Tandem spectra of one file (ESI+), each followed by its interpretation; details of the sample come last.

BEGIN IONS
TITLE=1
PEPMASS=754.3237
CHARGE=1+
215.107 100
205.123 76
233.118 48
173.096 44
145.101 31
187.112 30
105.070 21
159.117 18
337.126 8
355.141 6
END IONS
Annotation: Tentative formulas, best first: C31H52N3O18+ (96% of fragment height). Small ions: 159.117 C12H15+, 145.101 C11H13+, 105.070 C8H9+. RT = 3.6 min

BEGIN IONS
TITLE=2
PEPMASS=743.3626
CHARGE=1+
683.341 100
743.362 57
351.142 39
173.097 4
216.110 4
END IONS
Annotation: Tentatively Cucurbitacin B 2-O-beta-D-glucoside, CC(=O)OC(C)(C)C=CC(=O)C(C)(O)C1C(O)CC2(C)C3CC=C4C(CC(OC5OC(CO)C(O)C(O)C5O)C(=O)C4(C)C)C3(C)C(=O)CC12C or a related isomer (C38H56O13, [M+Na]+). Likely class: Steroids and steroid derivatives. RT = 3.7 min.
Annotated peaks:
743.362 C38H56NaO13+ precursor
683.341 C36H52NaO11+ (loss of C2H4O2)
351.142 C16H24NaO7+
173.097 C12H13O+
Structure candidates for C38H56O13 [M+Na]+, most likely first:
Cucurbitacin B 2-O-beta-D-glucoside, CC(=O)OC(C)(C)C=CC(=O)C(C)(O)C1C(O)CC2(C)C3CC=C4C(CC(OC5OC(CO)C(O)C(O)C5O)C(=O)C4(C)C)C3(C)C(=O)CC12C, p=0.58
none of these, p=0.42

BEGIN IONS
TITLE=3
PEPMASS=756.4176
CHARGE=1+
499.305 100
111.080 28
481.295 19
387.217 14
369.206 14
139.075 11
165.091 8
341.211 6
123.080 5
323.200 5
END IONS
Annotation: Ion C38H62NO14+, likely [M+NH4]+ of C38H58O14; structure open. Likely class: Steroids and steroid derivatives. RT = 3.2 min.
Annotated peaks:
499.305 C30H43O6+
387.217 C23H31O5+
369.206 C23H29O4+
341.211 C22H29O3+
323.200 C22H27O2+
165.091 C10H13O2+
139.075 C8H11O2+
123.080 C8H11O+
111.080 C7H11O+
Structure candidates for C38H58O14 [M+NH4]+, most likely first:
CC(=O)OC(C)(C)C=CC(=O)C(C)(O)C1C(O)CC2(C)C3C(O)C=C4C(CC(OC5OC(CO)C(O)C(O)C5O)C(O)C4(C)C)C3(C)C(=O)CC12C (in silico), p=0.10
none of these, p=0.90

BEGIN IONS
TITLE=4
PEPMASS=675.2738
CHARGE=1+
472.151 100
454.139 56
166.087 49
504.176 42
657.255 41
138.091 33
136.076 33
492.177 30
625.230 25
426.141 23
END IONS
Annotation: Small ions: 166.087 C9H12NO2+, 138.091 C8H12NO+, 136.076 C8H10NO+. RT = 3.4 min

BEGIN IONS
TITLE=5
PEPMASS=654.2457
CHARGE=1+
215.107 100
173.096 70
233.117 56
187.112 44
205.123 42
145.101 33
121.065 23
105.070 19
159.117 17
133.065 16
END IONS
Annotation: Tentative formulas, best first: C23H44NO20+ (100% of fragment height). Assuming C23H44NO20+: fragment formulas: 233.117 C14H17O3+, 215.107 C14H15O2+, 205.123 C13H17O2+, 187.112 C13H15O+, 173.096 C12H13O+, 159.117 C12H15+, 145.101 C11H13+, 133.065 C9H9O+, 121.065 C8H9O+, 105.070 C8H9+. RT = 3.6 min

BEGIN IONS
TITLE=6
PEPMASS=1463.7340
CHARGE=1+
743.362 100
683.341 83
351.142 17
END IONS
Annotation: Ion formula probably C76H112NaO26+. Much of the strong signal is not assigned to this ion. RT = 3.7 min

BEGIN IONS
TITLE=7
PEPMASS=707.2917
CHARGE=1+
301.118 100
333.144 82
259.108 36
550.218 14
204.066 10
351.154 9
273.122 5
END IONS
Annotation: Ion C36H43N4O11+, likely [M+H]+ of C36H42N4O11; structure open. This scan alone may not settle the call. RT = 3.2 min.
Annotated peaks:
550.218 C29H32N3O8+ (loss of C7H11NO3)
351.154 C17H23N2O6+
333.144 C17H21N2O5+
301.118 C16H17N2O4+
259.108 C14H15N2O3+
204.066 C11H10NO3+

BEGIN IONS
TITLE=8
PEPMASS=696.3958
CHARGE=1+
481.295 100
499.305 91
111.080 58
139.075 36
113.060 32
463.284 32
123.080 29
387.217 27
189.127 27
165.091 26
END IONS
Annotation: Ion C36H58NO12+, likely [M+NH4]+ of C36H54O12; structure open. RT = 3.2 min.
Annotated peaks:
499.305 C30H43O6+ (loss of C6H15NO6)
387.217 C23H31O5+
189.127 C13H17O+
165.091 C10H13O2+
139.075 C8H11O2+
123.080 C8H11O+
113.060 C6H9O2+
111.080 C7H11O+
Structure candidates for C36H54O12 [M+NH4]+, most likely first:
arvenin III, CC(C)(O)C=CC(=O)C(C)(O)C1C(O)CC2(C)C3CC=C4C(CC(OC5OC(CO)C(O)C(O)C5O)C(=O)C4(C)C)C3(C)C(=O)CC12C, p=0.12
none of these, p=0.88

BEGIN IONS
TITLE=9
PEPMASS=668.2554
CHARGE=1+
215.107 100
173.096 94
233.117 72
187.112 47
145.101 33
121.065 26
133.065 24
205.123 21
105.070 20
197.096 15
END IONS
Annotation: Ion C31H42NO15+, likely [M+NH4]+ of C31H38O15; structure open. RT = 3.4 min.
Annotated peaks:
233.117 C14H17O3+
215.107 C14H15O2+
205.123 C13H17O2+
197.096 C14H13O+
187.112 C13H15O+
173.096 C12H13O+
145.101 C11H13+
133.065 C9H9O+
121.065 C8H9O+
105.070 C8H9+

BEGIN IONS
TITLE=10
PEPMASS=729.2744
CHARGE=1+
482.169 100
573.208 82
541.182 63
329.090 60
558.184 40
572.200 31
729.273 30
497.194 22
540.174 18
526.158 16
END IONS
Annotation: Ion C36H42N4NaO11+, likely [M+Na]+ of C36H42N4O11; structure open. This ion alone may not settle the call. RT = 3.2 min.
Annotated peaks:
729.273 C36H42N4NaO11+ precursor
572.200 C29H31N3NaO8+ (loss of C7H11NO3)
558.184 C28H29N3NaO8+ (loss of C8H13NO3)
540.174 C28H27N3NaO7+ (loss of C8H15NO4)
526.158 C27H25N3NaO7+
482.169 C26H25N3NaO5+
329.090 C18H14N2NaO3+

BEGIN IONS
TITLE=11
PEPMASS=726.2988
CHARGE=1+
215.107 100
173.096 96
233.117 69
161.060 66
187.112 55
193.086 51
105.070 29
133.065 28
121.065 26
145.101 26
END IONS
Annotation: Tentative formulas, best first: C34H48NO16+ (97% of fragment height). The first would be C34H44O16 as [M+NH4]+. Assuming C34H48NO16+: peaks explained: 233.117 C14H17O3+, 215.107 C14H15O2+, 193.086 C11H13O3+, 187.112 C13H15O+, 173.096 C12H13O+, 161.060 C10H9O2+, 145.101 C11H13+, 133.065 C9H9O+, 121.065 C8H9O+, 105.070 C8H9+. RT = 3.3 min

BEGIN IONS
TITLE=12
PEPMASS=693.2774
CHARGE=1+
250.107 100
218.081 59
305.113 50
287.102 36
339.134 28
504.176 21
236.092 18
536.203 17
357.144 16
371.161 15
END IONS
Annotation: Tentative formulas, best first: C35H41N4O11+ (100% of fragment height). RT = 3.2 min

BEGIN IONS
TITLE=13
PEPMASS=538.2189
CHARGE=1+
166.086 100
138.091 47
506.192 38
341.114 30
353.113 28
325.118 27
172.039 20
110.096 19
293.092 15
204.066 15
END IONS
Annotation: Ion C28H32N3O8+, likely [M+H]+ of C28H31N3O8; structure open. RT = 3.1 min.
Annotated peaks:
506.192 C27H28N3O7+ (loss of CH4O)
353.113 C19H17N2O5+ (loss of C9H15NO3)
341.114 C18H17N2O5+ (loss of C10H15NO3)
325.118 C18H17N2O4+
293.092 C17H13N2O3+
204.066 C11H10NO3+
172.039 C10H6NO2+
166.086 C9H12NO2+
138.091 C8H12NO+
110.096 C7H12N+

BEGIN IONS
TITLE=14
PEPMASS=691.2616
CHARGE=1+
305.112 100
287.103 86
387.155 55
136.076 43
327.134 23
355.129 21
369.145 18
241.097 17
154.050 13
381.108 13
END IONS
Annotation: Ion formula probably C35H39N4O11+. RT = 3.5 min.
Annotated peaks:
387.155 C20H23N2O6+
381.108 C20H17N2O6+
369.145 C20H21N2O5+
355.129 C19H19N2O5+
327.134 C18H19N2O4+
305.112 C15H17N2O5+
287.103 C15H15N2O4+
241.097 C14H13N2O2+
154.050 C7H8NO3+
136.076 C8H10NO+

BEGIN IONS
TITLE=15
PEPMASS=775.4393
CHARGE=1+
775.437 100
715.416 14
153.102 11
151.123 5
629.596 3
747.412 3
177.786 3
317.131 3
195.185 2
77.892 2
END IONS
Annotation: Ion formula probably C44H64NaO10+. RT = 3.1 min

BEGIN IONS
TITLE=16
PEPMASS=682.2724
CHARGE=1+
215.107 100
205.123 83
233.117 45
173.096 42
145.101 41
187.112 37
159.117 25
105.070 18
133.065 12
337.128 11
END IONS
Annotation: Tentative formulas, best first: C32H44NO15+ (96% of fragment height). Small ions: 159.117 C12H15+, 145.101 C11H13+, 105.070 C8H9+. RT = 3.6 min

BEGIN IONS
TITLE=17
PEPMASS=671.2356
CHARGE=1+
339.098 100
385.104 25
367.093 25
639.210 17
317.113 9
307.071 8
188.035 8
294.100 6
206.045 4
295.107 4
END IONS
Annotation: Ion formula probably C35H35N4O10+. RT = 3.6 min.
Annotated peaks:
639.210 C34H31N4O9+ (loss of CH4O)
385.104 C19H17N2O7+
367.093 C19H15N2O6+
339.098 C18H15N2O5+
317.113 C16H17N2O5+
307.071 C17H11N2O4+
295.107 C17H15N2O3+
206.045 C10H8NO4+
188.035 C10H6NO3+

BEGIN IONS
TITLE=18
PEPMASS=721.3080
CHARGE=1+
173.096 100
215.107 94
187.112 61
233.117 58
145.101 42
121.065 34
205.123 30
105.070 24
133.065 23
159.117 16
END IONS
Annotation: Tentative formulas, best first: C36H49O15+ (100% of fragment height). The first would be C36H48O15 as [M+H]+. Assuming C36H49O15+: assigned ions: 233.117 C14H17O3+, 215.107 C14H15O2+, 205.123 C13H17O2+, 187.112 C13H15O+, 173.096 C12H13O+, 159.117 C12H15+, 145.101 C11H13+, 133.065 C9H9O+, 121.065 C8H9O+, 105.070 C8H9+. RT = 3.4 min

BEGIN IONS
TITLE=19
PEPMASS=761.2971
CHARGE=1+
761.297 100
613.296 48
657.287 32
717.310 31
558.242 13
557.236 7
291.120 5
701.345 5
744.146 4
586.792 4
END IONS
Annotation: Ion C36H50NaO16+, likely [M+Na]+ of C36H50O16; structure open. RT = 3.3 min.
Annotated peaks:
761.297 C36H50NaO16+ precursor
717.310 C35H50NaO14+ (loss of CO2)
657.287 C33H46NaO12+ (loss of C3H4O4)
558.242 C28H39NaO10+•
291.120 C14H20NaO5+

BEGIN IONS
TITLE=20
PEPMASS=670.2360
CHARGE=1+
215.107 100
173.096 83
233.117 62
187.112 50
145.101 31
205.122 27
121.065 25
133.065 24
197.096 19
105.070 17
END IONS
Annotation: Ion formula probably C30H40NO16+. RT = 3.4 min.
Annotated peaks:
233.117 C14H17O3+
215.107 C14H15O2+
205.122 C13H17O2+
197.096 C14H13O+
187.112 C13H15O+
173.096 C12H13O+
145.101 C11H13+
133.065 C9H9O+
121.065 C8H9O+
105.070 C8H9+

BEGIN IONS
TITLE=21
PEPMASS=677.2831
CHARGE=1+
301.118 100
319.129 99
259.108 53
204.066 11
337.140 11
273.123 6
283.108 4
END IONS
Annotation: Ion formula probably C35H41N4O10+. This scan alone may not settle the call. RT = 3.5 min.
Annotated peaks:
337.140 C16H21N2O6+
319.129 C16H19N2O5+
301.118 C16H17N2O4+
283.108 C16H15N2O3+
273.123 C15H17N2O3+
259.108 C14H15N2O3+
204.066 C11H10NO3+

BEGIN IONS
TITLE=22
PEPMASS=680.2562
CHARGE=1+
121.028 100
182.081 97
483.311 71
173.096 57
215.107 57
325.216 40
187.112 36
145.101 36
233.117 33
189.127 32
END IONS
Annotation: Small ions: 145.101 C11H13+. RT = 3.2 min

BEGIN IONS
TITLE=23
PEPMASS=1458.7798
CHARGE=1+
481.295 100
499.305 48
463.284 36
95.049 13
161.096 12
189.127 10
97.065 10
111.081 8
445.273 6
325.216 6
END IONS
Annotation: Tentatively Cucurbitacin B 2-O-beta-D-glucoside, CC(=O)OC(C)(C)C=CC(=O)C(C)(O)C1C(O)CC2(C)C3CC=C4C(CC(OC5OC(CO)C(O)C(O)C5O)C(=O)C4(C)C)C3(C)C(=O)CC12C or a related isomer (C38H56O13, [2M+NH4]+). Likely class: Steroids and steroid derivatives. This ion alone may not settle the call. RT = 3.7 min.
Annotated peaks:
499.305 C30H43O6+
481.295 C30H41O5+
463.284 C30H39O4+
445.273 C30H37O3+
325.216 C22H29O2+
189.127 C13H17O+
161.096 C11H13O+
111.081 C7H11O+
97.065 C6H9O+
95.049 C6H7O+

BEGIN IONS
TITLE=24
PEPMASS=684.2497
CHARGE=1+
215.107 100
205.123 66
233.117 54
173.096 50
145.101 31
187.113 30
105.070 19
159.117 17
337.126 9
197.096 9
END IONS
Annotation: Ion formula probably C31H42NO16+. RT = 3.3 min.
Annotated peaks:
233.117 C14H17O3+
215.107 C14H15O2+
205.123 C13H17O2+
197.096 C14H13O+
187.113 C13H15O+
173.096 C12H13O+
159.117 C12H15+
145.101 C11H13+
105.070 C8H9+

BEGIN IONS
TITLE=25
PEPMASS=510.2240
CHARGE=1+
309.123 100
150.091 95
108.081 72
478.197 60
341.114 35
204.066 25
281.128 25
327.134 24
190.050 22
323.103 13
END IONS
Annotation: Ion formula probably C27H32N3O7+. RT = 3.6 min.
Annotated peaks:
478.197 C26H28N3O6+ (loss of CH4O)
341.114 C18H17N2O5+ (loss of C9H15NO2)
327.134 C18H19N2O4+ (loss of C9H13NO3)
323.103 C18H15N2O4+ (loss of C9H17NO3)
309.123 C18H17N2O3+
281.128 C17H17N2O2+
204.066 C11H10NO3+
190.050 C10H8NO3+
150.091 C9H12NO+
108.081 C7H10N+

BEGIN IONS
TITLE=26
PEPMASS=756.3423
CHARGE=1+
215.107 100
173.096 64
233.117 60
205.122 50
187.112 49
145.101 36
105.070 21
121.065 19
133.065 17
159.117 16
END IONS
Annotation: Ion formula probably C36H54NO16+. RT = 3.3 min.
Annotated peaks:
233.117 C14H17O3+
215.107 C14H15O2+
205.122 C13H17O2+
187.112 C13H15O+
173.096 C12H13O+
159.117 C12H15+
145.101 C11H13+
133.065 C9H9O+
121.065 C8H9O+
105.070 C8H9+

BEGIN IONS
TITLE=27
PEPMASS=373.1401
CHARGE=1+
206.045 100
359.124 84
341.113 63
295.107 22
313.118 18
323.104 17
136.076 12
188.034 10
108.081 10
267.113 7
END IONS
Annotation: Ion C19H21N2O6+, likely [M+H]+ of C19H20N2O6; structure open. RT = 3.1 min.
Annotated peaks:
359.124 C18H19N2O6+ (loss of CH2)
341.113 C18H17N2O5+ (loss of CH4O)
323.104 C18H15N2O4+ (loss of CH6O2)
313.118 C17H17N2O4+ (loss of C2H4O2)
295.107 C17H15N2O3+ (loss of C2H6O3)
267.113 C16H15N2O2+ (loss of C3H6O4)
206.045 C10H8NO4+ (loss of C9H13NO2)
188.034 C10H6NO3+ (loss of C9H15NO3)
136.076 C8H10NO+
108.081 C7H10N+

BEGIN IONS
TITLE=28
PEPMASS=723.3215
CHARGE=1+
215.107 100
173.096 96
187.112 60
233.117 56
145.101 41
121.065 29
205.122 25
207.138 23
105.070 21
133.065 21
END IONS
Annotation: Tentative formulas, best first: C36H51O15+ (97% of fragment height); C29H56O18P+ (100% of fragment height). Small ions: 145.101 C11H13+, 121.065 C8H9O+, 105.070 C8H9+. RT = 3.6 min

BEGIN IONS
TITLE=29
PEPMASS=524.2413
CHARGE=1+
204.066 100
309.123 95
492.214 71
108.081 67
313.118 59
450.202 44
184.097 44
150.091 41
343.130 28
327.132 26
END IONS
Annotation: Mass differences fit CH4O to 492.214. Small ions: 150.091 C9H12NO+, 108.081 C7H10N+. RT = 3.4 min

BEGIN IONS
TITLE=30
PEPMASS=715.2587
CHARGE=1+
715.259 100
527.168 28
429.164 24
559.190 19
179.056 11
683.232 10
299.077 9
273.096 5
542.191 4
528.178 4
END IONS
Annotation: Ion formula probably C35H40N4NaO11+. RT = 3.4 min.
Annotated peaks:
715.259 C35H40N4NaO11+ precursor
683.232 C34H36N4NaO10+ (loss of CH4O)
559.190 C25H32N2NaO11+ (loss of C10H8N2)
429.164 C20H26N2NaO7+

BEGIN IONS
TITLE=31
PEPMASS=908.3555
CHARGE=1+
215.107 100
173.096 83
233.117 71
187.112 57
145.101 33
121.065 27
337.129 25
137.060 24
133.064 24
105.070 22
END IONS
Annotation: Small ions: 145.101 C11H13+, 121.065 C8H9O+, 105.070 C8H9+. RT = 3.2 min

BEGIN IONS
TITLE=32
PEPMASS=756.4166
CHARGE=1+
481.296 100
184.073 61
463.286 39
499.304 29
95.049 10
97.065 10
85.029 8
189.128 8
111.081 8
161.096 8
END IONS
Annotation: Small ions: 111.081 C7H11O+, 97.065 C6H9O+, 95.049 C6H7O+, 85.029 C4H5O2+. RT = 3.7 min

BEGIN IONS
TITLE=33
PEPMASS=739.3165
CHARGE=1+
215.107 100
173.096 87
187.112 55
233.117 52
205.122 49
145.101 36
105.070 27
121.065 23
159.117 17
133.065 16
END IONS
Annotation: Ion formula probably C36H51O16+. This ion alone may not settle the call. RT = 3.3 min.
Annotated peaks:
233.117 C14H17O3+
215.107 C14H15O2+
205.122 C13H17O2+
187.112 C13H15O+
173.096 C12H13O+
159.117 C12H15+
145.101 C11H13+
133.065 C9H9O+
121.065 C8H9O+
105.070 C8H9+

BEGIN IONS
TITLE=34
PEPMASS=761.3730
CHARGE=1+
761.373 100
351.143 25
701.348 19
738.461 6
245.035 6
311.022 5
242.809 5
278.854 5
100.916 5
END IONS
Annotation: Ion formula probably C38H58NaO14+. RT = 3.3 min

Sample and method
Organism: Cucumis melo
MS platform: Q Exactive
Treatment: Pseudomonas 1606
Material: leaf 5
Project: bacterized plants
